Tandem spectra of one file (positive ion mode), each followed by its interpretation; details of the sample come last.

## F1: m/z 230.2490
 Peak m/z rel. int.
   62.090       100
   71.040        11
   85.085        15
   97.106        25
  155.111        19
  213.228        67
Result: Best ion formula, uncertain: C14H32NO+. May be an in-source fragment. Much of the strong signal is not assigned to this ion. Retention 5.8 min.

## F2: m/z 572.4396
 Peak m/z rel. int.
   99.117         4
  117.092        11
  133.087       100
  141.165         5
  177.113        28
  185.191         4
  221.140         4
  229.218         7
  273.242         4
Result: Tentatively CCCCCCCCCCOCCOCCOCCOCCOCCOCCOCCOCCOCCO or a related isomer (C28H58O10, [M+NH4]+). Retention 6.0 min.
Assigned peaks: m/z 117.092 C6H13O2+ | m/z 133.087 C6H13O3+ | m/z 141.165 C10H21+ | m/z 177.113 C8H17O4+ | m/z 185.191 C12H25O+ | m/z 221.140 C10H21O5+ | m/z 229.218 C14H29O2+
Chance of each structure for C28H58O10 [M+NH4]+: 0.50 CCCCCCCCCCOCCOCCOCCOCCOCCOCCOCCOCCOCCO | 0.05 CC(C)CCCCCCCOCCOCCOCCOCCOCCOCCOCCOCCOCCO | 0.45 other

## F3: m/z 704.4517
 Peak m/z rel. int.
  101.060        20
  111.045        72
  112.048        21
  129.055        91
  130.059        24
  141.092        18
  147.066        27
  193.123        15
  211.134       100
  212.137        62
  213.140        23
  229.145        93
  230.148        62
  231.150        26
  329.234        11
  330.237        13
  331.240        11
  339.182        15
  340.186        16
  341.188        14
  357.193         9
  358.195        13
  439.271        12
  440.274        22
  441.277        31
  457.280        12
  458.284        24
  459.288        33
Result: Best ion formula, uncertain: C36H64NO12+. What was isolated is the M+2 isotope of that ion. Retention 6.1 min.

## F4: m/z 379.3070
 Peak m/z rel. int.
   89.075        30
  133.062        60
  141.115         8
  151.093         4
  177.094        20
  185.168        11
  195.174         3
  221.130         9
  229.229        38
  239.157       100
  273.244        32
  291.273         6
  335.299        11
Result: Ion formula C20H43O6+; adduct and structure open. A better scan would help confirm this. Much of the strong signal is not assigned to this ion. Retention 6.3 min.

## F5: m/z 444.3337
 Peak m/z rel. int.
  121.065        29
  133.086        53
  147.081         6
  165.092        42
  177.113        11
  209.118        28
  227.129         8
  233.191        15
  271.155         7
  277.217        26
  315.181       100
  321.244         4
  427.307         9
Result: [M+NH4]+ of C24H42O6, probably CC(C)(C)CC(C)(C)c1ccc(OCCOCCOCCOCCOCCO)cc1. Retention 6.3 min.
Assigned peaks: m/z 121.065 C8H9O+ | m/z 147.081 C10H11O+ | m/z 165.092 C10H13O2+ | m/z 209.118 C12H17O3+ | m/z 227.129 C12H19O4+ | m/z 233.191 C16H25O+ from *CCOc1ccc(C(C)(C)CC(C)(C)C)cc1 | m/z 271.155 C14H23O5+ | m/z 315.181 C16H27O6+ from *c1ccc(OCCOCCOCCOCCOCCO)cc1 | m/z 427.307 C24H43O6+ (NH3 lost)
Chance of each structure for C24H42O6 [M+NH4]+: 0.71 CC(C)(C)CC(C)(C)c1ccc(OCCOCCOCCOCCOCCO)cc1 | 0.04 CCCCCC(C)(C)c1ccc(OCCOCCOCCOCCOCCO)cc1 | 0.25 other

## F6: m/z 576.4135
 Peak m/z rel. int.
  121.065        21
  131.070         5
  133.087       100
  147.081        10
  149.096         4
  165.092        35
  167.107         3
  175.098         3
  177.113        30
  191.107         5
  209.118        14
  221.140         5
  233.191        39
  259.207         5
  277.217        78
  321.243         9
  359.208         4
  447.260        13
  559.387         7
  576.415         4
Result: Tentatively Anapoe-X-114, CC(C)(C)CC(C)(C)c1ccc(OCCOCCOCCOCCOCCOCCOCCOCCO)cc1 (C30H54O9, [M+NH4]+). Retention 5.9 min.
Assigned peaks: m/z 121.065 C8H9O+ | m/z 131.070 C6H11O3+ | m/z 133.087 C6H13O3+ | m/z 147.081 C10H11O+ | m/z 165.092 C10H13O2+ | m/z 177.113 C8H17O4+ | m/z 191.107 C12H15O2+ | m/z 209.118 C12H17O3+ | m/z 221.140 C10H21O5+ | m/z 233.191 C16H25O+ | m/z 259.207 C18H27O+ | m/z 277.217 C18H29O2+ | m/z 359.208 C18H31O7+ | m/z 447.260 C22H39O9+ | m/z 559.387 C30H55O9+ (NH3 lost) | m/z 576.415 precursor
Chance of each structure for C30H54O9 [M+NH4]+: 0.61 Anapoe-X-114, CC(C)(C)CC(C)(C)c1ccc(OCCOCCOCCOCCOCCOCCOCCOCCO)cc1 | 0.39 other

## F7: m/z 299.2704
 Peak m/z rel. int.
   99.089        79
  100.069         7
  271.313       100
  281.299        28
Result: Ion formula C17H35N2O2+; adduct and structure open. A better scan would help confirm this. Much of the strong signal is not assigned to this ion. Retention 5.9 min.

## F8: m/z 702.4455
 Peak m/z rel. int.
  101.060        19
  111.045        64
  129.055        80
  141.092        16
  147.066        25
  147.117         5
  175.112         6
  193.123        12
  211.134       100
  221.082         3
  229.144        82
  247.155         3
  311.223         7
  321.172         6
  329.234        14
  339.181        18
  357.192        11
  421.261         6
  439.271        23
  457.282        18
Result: C36H64NO12+; most likely C36H60O12 as [M+NH4]+. No structure assigned. Retention 6.2 min.
Assigned peaks: m/z 101.060 C5H9O2+ | m/z 111.045 C6H7O2+ | m/z 129.055 C6H9O3+ | m/z 141.092 C8H13O2+ | m/z 147.066 C6H11O4+ | m/z 147.117 C11H15+ | m/z 175.112 C12H15O+ | m/z 193.123 C12H17O2+ | m/z 211.134 C12H19O3+ | m/z 229.144 C12H21O4+ | m/z 311.223 C18H31O4+ | m/z 321.172 C18H25O5+ | m/z 329.234 C18H33O5+ | m/z 339.181 C18H27O6+ | m/z 357.192 C18H29O7+ | m/z 421.261 C24H37O6+ | m/z 439.271 C24H39O7+ | m/z 457.282 C24H41O8+

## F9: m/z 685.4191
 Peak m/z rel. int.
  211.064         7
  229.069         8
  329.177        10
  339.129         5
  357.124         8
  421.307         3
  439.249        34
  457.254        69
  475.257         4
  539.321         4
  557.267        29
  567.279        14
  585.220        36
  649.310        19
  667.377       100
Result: Best ion formula, uncertain: C36H61O12+. A better scan would help confirm this. Much of the strong signal is not assigned to this ion. Retention 6.2 min.

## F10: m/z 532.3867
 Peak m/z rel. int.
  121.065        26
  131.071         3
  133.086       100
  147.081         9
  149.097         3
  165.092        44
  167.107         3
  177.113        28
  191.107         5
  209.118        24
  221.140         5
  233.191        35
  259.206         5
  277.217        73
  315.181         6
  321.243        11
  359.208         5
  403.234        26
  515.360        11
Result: [M+NH4]+ of C28H50O8, probably CC(C)(C)CC(C)(C)c1ccc(OCCOCCOCCOCCOCCOCCOCCO)cc1. Retention 6.1 min.
Assigned peaks: m/z 121.065 C8H9O+ | m/z 147.081 C10H11O+ | m/z 165.092 C10H13O2+ | m/z 191.107 C12H15O2+ | m/z 209.118 C12H17O3+ | m/z 233.191 C16H25O+ from *CCOc1ccc(C(C)(C)CC(C)(C)C)cc1 | m/z 259.206 C18H27O+ | m/z 277.217 C18H29O2+ from *CCOCCOc1ccc(C(C)(C)CC(C)(C)C)cc1 | m/z 315.181 C16H27O6+ | m/z 359.208 C18H31O7+ | m/z 403.234 C20H35O8+ from *c1ccc(OCCOCCOCCOCCOCCOCCOCCO)cc1 | m/z 515.360 C28H51O8+ (NH3 lost)
Chance of each structure for C28H50O8 [M+NH4]+: 0.74 CC(C)(C)CC(C)(C)c1ccc(OCCOCCOCCOCCOCCOCCOCCO)cc1 | 0.26 other

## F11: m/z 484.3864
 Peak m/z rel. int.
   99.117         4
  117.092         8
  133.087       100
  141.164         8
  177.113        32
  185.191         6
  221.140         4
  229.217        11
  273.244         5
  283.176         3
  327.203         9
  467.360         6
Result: Tentatively CCCCCCCCCCOCCOCCOCCOCCOCCOCCOCCO or a related isomer (C24H50O8, [M+NH4]+). Retention 6.2 min.
Assigned peaks: m/z 117.092 C6H13O2+ | m/z 133.087 C6H13O3+ | m/z 141.164 C10H21+ | m/z 177.113 C8H17O4+ | m/z 185.191 C12H25O+ | m/z 229.217 C14H29O2+ | m/z 327.203 C14H31O8+ | m/z 467.360 C24H51O8+ (NH3 lost)
Chance of each structure for C24H50O8 [M+NH4]+: 0.56 CCCCCCCCCCOCCOCCOCCOCCOCCOCCOCCO | 0.04 CC(C)CCCCCCCOCCOCCOCCOCCOCCOCCOCCO | 0.40 other

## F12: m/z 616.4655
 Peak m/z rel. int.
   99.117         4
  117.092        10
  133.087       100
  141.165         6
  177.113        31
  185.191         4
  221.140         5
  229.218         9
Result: Tentatively CCCCCCCCCCOCCOCCOCCOCCOCCOCCOCCOCCOCCOCCO or a related isomer (C30H62O11, [M+NH4]+). Retention 5.9 min.
Assigned peaks: m/z 99.117 C7H15+ | m/z 117.092 C6H13O2+ | m/z 133.087 C6H13O3+ | m/z 141.165 C10H21+ | m/z 177.113 C8H17O4+ | m/z 185.191 C12H25O+ | m/z 221.140 C10H21O5+ | m/z 229.218 C14H29O2+
Chance of each structure for C30H62O11 [M+NH4]+: 0.58 CCCCCCCCCCOCCOCCOCCOCCOCCOCCOCCOCCOCCOCCO | 0.42 other

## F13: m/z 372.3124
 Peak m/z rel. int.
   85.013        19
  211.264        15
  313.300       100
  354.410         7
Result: Ion formula C21H42NO4+; adduct and structure open. Retention 6.0 min.

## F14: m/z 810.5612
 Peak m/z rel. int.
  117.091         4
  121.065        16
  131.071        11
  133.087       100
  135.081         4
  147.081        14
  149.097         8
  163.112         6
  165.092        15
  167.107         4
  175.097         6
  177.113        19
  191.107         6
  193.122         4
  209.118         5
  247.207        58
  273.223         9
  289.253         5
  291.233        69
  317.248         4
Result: Tentatively CCCCCCCCCc1ccc(OCCOCCOCCOCCOCCOCCOCCOCCOCCOCCOCCOCCOCCO)cc1 or a related isomer (C41H76O14, [M+NH4]+). Retention 6.3 min.
Assigned peaks: m/z 121.065 C8H9O+ | m/z 131.071 C6H11O3+ | m/z 133.087 C6H13O3+ | m/z 135.081 C9H11O+ | m/z 147.081 C10H11O+ | m/z 149.097 C10H13O+ | m/z 163.112 C11H15O+ | m/z 165.092 C10H13O2+ | m/z 175.097 C8H15O4+ | m/z 177.113 C8H17O4+ | m/z 191.107 C12H15O2+ | m/z 193.122 C12H17O2+ | m/z 209.118 C12H17O3+ | m/z 247.207 C17H27O+ | m/z 273.223 C19H29O+ | m/z 291.233 C19H31O2+
Chance of each structure for C41H76O14 [M+NH4]+: 0.38 CCCCCCCCCc1ccc(OCCOCCOCCOCCOCCOCCOCCOCCOCCOCCOCCOCCOCCO)cc1 | 0.06 CCC(C)CCC(CC)c1ccc(OCCOCCOCCOCCOCCOCCOCCOCCOCCOCCOCCOCCOCCO)cc1 | 0.05 CCCCCCC(C)(C)c1ccc(OCCOCCOCCOCCOCCOCCOCCOCCOCCOCCOCCOCCOCCO)cc1 | 0.04 CCCCCC(C)(CC)c1ccc(OCCOCCOCCOCCOCCOCCOCCOCCOCCOCCOCCOCCOCCO)cc1 | 0.47 other

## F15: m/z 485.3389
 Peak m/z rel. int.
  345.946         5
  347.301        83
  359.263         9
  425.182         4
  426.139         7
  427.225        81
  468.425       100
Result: Best ion formula, uncertain: C29H45N2O4+. A better scan would help confirm this. Much of the strong signal is not assigned to this ion. Retention 6.0 min.

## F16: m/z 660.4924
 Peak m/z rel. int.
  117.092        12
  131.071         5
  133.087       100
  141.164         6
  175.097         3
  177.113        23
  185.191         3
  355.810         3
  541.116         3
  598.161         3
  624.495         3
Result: Tentatively CCCCCCCCCCOCCOCCOCCOCCOCCOCCOCCOCCOCCOCCOCCO or a related isomer (C32H66O12, [M+NH4]+). Retention 5.8 min.
Assigned peaks: m/z 117.092 C6H13O2+ | m/z 131.071 C6H11O3+ | m/z 133.087 C6H13O3+ | m/z 141.164 C10H21+ | m/z 177.113 C8H17O4+
Chance of each structure for C32H66O12 [M+NH4]+: 0.65 CCCCCCCCCCOCCOCCOCCOCCOCCOCCOCCOCCOCCOCCOCCO | 0.03 CC(C)CCCCCCCOCCOCCOCCOCCOCCOCCOCCOCCOCCOCCOCCO | 0.32 other

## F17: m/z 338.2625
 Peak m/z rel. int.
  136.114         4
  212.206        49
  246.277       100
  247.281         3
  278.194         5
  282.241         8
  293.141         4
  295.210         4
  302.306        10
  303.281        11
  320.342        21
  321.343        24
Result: Best ion formula, uncertain: C21H37ClN+. A better scan would help confirm this. Much of the strong signal is not assigned to this ion. Retention 6.1 min.

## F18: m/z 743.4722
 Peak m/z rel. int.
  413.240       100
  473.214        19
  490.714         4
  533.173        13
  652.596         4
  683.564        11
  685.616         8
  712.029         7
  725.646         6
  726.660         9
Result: Best ion formula, uncertain: C38H67N2O12+. Another ion of the same compound would help confirm this. Retention 6.1 min.
Assigned peaks: m/z 413.240 C18H37O10+ | m/z 473.214 C21H33N2O10+

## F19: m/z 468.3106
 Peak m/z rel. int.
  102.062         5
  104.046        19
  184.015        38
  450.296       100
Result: Ion formula C22H47NO7P+; adduct and structure open. A better scan would help confirm this. Retention 6.3 min.

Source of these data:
Species: Homo sapiens
Instrument: LTQ Orbitrap Velos
Study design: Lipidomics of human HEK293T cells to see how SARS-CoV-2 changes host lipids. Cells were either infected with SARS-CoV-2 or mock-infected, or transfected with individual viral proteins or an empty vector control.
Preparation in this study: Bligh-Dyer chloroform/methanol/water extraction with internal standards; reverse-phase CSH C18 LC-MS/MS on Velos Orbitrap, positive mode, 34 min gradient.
Treatment: viral protein orf9b plasmid
Material: cells
Strain: HEK293T
Time: 48 h
Data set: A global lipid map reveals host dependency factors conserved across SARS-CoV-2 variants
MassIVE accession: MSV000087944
